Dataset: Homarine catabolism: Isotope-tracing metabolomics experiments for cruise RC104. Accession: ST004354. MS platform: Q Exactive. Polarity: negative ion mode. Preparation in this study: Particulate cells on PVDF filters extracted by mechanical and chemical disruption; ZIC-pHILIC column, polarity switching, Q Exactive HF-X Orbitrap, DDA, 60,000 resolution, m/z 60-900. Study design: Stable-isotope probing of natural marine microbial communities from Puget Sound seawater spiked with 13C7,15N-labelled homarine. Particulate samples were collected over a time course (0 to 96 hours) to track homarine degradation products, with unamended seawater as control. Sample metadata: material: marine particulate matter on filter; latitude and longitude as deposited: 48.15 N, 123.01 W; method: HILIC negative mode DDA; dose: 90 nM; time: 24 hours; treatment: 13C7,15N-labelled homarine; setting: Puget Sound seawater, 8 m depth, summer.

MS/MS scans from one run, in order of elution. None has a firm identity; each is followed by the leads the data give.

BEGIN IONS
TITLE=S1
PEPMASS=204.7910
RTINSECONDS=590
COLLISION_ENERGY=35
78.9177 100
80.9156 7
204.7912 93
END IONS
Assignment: Reads as inorganic or metal-containing ion.

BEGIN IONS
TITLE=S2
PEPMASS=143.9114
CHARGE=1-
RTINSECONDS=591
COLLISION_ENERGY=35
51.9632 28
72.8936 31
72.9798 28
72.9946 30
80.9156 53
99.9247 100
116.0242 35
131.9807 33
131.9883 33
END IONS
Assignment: Reads as inorganic or metal-containing ion.

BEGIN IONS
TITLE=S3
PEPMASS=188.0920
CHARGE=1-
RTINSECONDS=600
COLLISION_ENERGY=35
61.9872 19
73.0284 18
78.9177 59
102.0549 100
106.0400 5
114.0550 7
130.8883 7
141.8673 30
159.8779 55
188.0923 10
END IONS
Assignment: Tentative composition C8H14NO4-. The call may need more than this one scan. The spectrum may be mixed.

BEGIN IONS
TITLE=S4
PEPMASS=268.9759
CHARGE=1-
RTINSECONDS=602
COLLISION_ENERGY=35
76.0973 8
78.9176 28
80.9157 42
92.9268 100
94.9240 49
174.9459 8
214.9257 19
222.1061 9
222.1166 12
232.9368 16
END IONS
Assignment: Reads as inorganic or metal-containing ion.

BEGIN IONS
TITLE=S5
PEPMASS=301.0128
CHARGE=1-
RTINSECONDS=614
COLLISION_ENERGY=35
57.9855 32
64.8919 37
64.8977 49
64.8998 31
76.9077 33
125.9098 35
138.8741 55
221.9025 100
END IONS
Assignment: Reads as inorganic or metal-containing ion.

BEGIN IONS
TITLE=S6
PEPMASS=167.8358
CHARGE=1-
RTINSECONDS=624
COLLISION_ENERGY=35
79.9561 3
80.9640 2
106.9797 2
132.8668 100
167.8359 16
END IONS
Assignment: Reads as inorganic or metal-containing ion.

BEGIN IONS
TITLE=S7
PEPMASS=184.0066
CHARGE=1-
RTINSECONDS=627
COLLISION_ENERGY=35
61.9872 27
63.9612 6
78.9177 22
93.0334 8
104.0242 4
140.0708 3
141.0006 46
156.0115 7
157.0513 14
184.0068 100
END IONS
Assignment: Losses from the precursor: CO to 156.0115, HNCO to 141.0006.

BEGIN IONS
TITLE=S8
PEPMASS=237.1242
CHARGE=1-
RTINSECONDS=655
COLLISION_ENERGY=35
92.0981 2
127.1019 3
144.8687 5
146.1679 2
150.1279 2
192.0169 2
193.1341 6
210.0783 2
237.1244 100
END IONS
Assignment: Tentative composition C12H17N2O3-.
